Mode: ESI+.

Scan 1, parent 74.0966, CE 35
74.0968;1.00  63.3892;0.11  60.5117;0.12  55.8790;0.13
Tentative composition C4H12N+. This scan alone may not settle the call. Retention time: 358 s.

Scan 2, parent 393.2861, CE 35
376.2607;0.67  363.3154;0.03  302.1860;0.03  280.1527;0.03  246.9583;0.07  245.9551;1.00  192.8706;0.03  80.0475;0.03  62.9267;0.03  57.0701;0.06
Tentative composition C21H37N4O3+. This scan alone may not settle the call. Much of the strong signal is not assigned to this ion. The spectrum may be mixed. Retention time: 363 s.

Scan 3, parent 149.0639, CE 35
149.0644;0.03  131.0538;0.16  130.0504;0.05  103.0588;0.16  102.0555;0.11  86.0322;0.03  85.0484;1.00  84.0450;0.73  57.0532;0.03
The ion is C5H10NO4+. The selected precursor is its M+1 isotope peak. Retention time: 364 s.

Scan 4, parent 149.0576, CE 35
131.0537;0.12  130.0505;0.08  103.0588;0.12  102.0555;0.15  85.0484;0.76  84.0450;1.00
Formula: undetermined. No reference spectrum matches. The spectrum may be mixed. Retention time: 366 s.

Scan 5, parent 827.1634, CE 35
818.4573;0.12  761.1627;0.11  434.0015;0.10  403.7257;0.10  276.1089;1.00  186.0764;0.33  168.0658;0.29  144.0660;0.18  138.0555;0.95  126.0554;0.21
Formula: undetermined. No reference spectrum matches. Retention time: 367 s.

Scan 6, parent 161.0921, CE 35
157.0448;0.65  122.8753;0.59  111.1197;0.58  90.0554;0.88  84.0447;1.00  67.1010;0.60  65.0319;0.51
Ion C6H13N2O3+, likely [M+H]+ of C6H12N2O3; structure open. Much of the strong signal is not assigned to this ion. Retention time: 360 s.

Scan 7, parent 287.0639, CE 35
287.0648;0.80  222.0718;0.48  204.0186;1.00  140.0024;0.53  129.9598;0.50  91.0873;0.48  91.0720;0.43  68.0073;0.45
The ion is C9H16KN2O6+. Another ion of the same compound would help confirm this. Retention time: 368 s.

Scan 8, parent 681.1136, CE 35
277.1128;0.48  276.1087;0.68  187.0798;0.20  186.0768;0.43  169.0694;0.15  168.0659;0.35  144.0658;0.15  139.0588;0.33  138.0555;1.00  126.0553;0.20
[M+H]+ of C20H31N3O19P2; best candidate, uncertain: UDP-N-acetylmuramic acid, CC(=O)NC1C(OP(=O)(O)OP(=O)(O)OCC2OC(n3ccc(=O)[nH]c3=O)C(O)C2O)OC(CO)C(O)C1OC(C)C(=O)O. The selected precursor is its M+1 isotope peak. (p = 0.54). Retention time: 363 s.

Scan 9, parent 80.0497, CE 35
80.0499;1.00 [C5H6N+ precursor]  64.6241;0.01  55.4834;0.01  54.2542;0.01  53.0390;0.08 [C4H5+]  50.3687;0.01
The ion is C5H6N+. This scan alone may not settle the call. (p = 0.98). Retention time: 366 s.

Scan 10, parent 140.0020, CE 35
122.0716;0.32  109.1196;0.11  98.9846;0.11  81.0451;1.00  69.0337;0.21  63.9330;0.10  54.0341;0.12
Formula: undetermined. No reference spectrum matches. Retention time: 359 s.

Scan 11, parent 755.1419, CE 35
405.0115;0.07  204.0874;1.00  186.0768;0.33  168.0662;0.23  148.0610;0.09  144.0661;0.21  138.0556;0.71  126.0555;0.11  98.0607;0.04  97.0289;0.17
Ranked ion formulas (unconfirmed): C22H35N4O23S+ (score 0.49, explains 100%); C23H36N2O24P+ (score 0.48, explains 100%). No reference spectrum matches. Retention time: 364 s.

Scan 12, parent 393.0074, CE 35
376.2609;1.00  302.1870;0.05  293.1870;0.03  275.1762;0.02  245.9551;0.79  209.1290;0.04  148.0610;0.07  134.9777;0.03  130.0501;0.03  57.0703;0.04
Tentative composition C15H15ClKN2O4S+. Another ion of the same compound would help confirm this. Much of the strong signal is not assigned to this ion. Retention time: 365 s.

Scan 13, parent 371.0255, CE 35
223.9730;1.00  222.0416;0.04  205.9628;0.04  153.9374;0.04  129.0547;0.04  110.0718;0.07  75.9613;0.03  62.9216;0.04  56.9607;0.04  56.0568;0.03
Reads as inorganic or metal-containing ion. This scan alone may not settle the call. (p = 0.78). Retention time: 366 s.

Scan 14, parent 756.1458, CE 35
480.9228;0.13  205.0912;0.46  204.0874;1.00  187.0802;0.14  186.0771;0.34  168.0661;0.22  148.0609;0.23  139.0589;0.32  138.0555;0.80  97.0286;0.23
Formula: undetermined. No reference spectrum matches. Retention time: 367 s.

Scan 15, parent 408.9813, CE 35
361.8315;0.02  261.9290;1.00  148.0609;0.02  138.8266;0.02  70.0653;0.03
Ranked ion formulas (unconfirmed): C17H11Cl2N2O4S+ (score 0.20, explains 81%). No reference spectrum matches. Retention time: 364 s.

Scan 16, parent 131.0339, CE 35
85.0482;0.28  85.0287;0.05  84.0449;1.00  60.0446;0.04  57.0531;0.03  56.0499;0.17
Ion C5H7O4+, likely [M+H]+ of C5H6O4; structure open. Much of the strong signal is not assigned to this ion. The spectrum may be mixed. Retention time: 369 s.

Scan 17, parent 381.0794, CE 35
381.0808;1.00 [C15H18NaO10+ precursor]  219.0276;0.03 [C9H8NaO5+]  201.0166;0.03 [C9H6NaO4+]  190.1239;0.01  98.0831;0.01  67.0292;0.01  50.9207;0.01
Tentative composition C15H18NaO10+. (p = 0.68). Retention time: 368 s.
Possible structures for C15H18O10 [M+Na]+ (probability): CC(=O)OC1OC(CC=C=O)(OC(C)=O)C(OC(C)=O)C1OC(C)=O, p=11%; something else, p=89%

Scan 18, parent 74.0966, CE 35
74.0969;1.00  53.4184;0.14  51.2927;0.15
The ion is C4H12N+. This scan alone may not settle the call. Retention time: 363 s.

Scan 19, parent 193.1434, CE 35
171.0430;0.04  138.0589;0.04  134.0819;0.06  106.0502;0.09  75.9628;0.04  63.0844;0.03  60.0448;0.44  59.0495;1.00 [C3H7O+]  57.0338;0.06 [C3H5O+]
The ion is C9H21O4+. This scan alone may not settle the call. (p = 0.94). Retention time: 361 s.

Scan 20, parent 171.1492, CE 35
171.1496;0.89 [C9H19N2O+ precursor]  164.8481;0.20  116.1449;0.21  112.8961;0.21  91.8825;0.16  89.0712;0.57 [C3H9N2O+]  83.0859;0.23 [C6H11+]  72.0449;1.00 [C3H6NO+]  63.8970;0.16  55.0545;0.22 [C4H7+]
[M+H]+ of C9H18N2O; best candidate, uncertain: 3-Cyclohexyl-1,1-dimethylurea, CN(C)C(=O)NC1CCCCC1. (p = 0.58). Retention time: 358 s.
Possible structures for C9H18N2O [M+H]+ (probability): 3-Cyclohexyl-1,1-dimethylurea, CN(C)C(=O)NC1CCCCC1, p=58%; N,N,4,4,6-pentamethyl-5,6-dihydro-1,3-oxazin-2-amine, CC1CC(C)(C)N=C(N(C)C)O1, p=5%; something else, p=37%

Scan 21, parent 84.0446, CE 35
84.0449;1.00 [C4H6NO+ precursor]  81.2129;0.03  64.3874;0.04  57.4924;0.04  56.1038;0.04  56.0499;0.59 [C3H6N+]  54.6315;0.04  51.3501;0.03
The ion is C4H6NO+. May be an in-source fragment. (p = 0.98). Retention time: 369 s.

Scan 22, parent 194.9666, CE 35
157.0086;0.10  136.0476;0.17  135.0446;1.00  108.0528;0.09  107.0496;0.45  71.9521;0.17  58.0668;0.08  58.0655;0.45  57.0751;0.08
Formula: undetermined. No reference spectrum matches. Retention time: 361 s.

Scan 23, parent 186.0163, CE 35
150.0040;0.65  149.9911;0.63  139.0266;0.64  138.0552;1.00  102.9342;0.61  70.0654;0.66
The ion is C5H9KNO4+. Another ion of the same compound would help confirm this. Much of the strong signal is not assigned to this ion. Retention time: 365 s.

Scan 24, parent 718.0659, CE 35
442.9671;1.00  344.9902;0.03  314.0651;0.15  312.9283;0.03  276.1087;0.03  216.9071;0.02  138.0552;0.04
Ion C20H31KN3O19P2+, likely [M+K]+ of C20H31N3O19P2; structure open. Likely class: Pyrimidine nucleotides. (p = 0.71). Retention time: 362 s.
Possible structures for C20H31N3O19P2 [M+K]+ (probability): UDP-N-acetylmuramic acid, CC(=O)NC1C(OP(=O)(O)OP(=O)(O)OCC2OC(n3ccc(=O)[nH]c3=O)C(O)C2O)OC(CO)C(O)C1OC(C)C(=O)O, p=22%; something else, p=78%

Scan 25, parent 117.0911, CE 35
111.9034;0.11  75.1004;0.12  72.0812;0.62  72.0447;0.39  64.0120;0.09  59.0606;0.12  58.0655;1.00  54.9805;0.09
Tentative composition C6H13O2+. May be an in-source fragment. Much of the strong signal is not assigned to this ion. Retention time: 361 s.

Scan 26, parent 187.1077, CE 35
187.1084;0.08 [C8H15N2O3+ precursor]  84.0448;0.02  70.0656;1.00 [C4H8N+]
[M+H]+ of C8H14N2O3; a weak lead is Alanyl-proline, CC(N)C(=O)N1CCCC1C(=O)O or something close to it. Likely class: Carboxylic acids and derivatives. (p = 0.67). Retention time: 368 s.
Possible structures for C8H14N2O3 [M+H]+ (probability): Alanyl-proline, CC(N)C(=O)N1CCCC1C(=O)O, p=67%; something else, p=33%

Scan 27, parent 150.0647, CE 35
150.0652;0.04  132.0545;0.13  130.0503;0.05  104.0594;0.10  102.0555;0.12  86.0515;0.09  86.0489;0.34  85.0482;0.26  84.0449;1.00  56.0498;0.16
Mass differences fit H2O to 132.0545, CH2O2 + H2O to 86.0489. Formula: undetermined. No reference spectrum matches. Retention time: 365 s.

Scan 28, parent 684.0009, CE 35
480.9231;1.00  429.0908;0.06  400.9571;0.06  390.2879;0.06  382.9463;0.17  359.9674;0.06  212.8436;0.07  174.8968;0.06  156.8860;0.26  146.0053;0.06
Reads as inorganic or metal-containing ion. (p = 0.80). Retention time: 366 s.

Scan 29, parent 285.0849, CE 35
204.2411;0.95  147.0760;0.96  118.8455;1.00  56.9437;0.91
The ion is C10H18KN2O5+. Another ion of the same compound would help confirm this. Retention time: 366 s.

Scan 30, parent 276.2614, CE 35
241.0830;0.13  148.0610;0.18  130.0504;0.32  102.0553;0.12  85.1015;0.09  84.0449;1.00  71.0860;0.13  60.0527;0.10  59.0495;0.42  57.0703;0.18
The ion is C16H35O3+. The selected precursor is its M+1 isotope peak. Retention time: 370 s.

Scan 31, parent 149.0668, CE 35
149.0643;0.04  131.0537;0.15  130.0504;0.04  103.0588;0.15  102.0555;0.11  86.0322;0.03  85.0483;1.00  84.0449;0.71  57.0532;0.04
Formula: undetermined. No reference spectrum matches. Retention time: 368 s.

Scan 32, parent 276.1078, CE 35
168.0661;0.06 [C8H10NO3+]  144.0663;0.12 [C6H10NO3+]  138.0555;0.36 [C7H8NO2+]  126.0551;0.07 [C6H8NO2+]  96.0447;0.06 [C5H6NO+]  85.1017;0.27 [C6H13+]  84.0447;0.07 [C4H6NO+]  71.0859;0.36 [C5H11+]  59.0495;1.00 [C3H7O+]  57.0702;0.47 [C4H9+]
Tentative composition C11H18NO7+. (p = 0.77) The spectrum may be mixed. Retention time: 363 s.
Possible structures (probability): CC(O)=NC1C2OCC(O2)C(O)C1OC(C)C(=O)O as [M+H]+, p=24%; N-Acetylmuramic Acid, CC(=O)NC1C(O)OC(CO)C(O)C1OC(C)C(=O)O as [M+H-H2O]+, p=21%; C=CC(=O)N(C(C)=O)C1C(O)OC(CO)C(O)C1O as [M+H]+, p=4%; something else, p=51%

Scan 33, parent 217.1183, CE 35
217.1190;0.09 [C9H17N2O4+ precursor]  70.0656;1.00 [C4H8N+]
Ion C9H17N2O4+, likely [M+H]+ of C9H16N2O4; structure open. Likely class: Carboxylic acids and derivatives. This scan alone may not settle the call. (p = 0.93). Retention time: 365 s.
Possible structures for C9H16N2O4 [M+H]+ (probability): prolylthreonine, CC(O)C(NC(=O)C1CCCN1)C(=O)O, p=42%; H-thr-pro-oh, CC(O)C(N)C(=O)N1CCCC1C(=O)O, p=4%; something else, p=54%

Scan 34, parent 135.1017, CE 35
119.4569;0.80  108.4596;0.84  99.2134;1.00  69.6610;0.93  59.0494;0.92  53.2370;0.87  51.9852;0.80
The ion is C6H15O3+. This scan alone may not settle the call. Much of the strong signal is not assigned to this ion. Retention time: 360 s.

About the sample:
Organism: Vibrio cholerae
MS platform: Thermo Fusion Orbitrap
Method: hilic pos
Strain: N16961 background
Material: bacterial cells
Sample: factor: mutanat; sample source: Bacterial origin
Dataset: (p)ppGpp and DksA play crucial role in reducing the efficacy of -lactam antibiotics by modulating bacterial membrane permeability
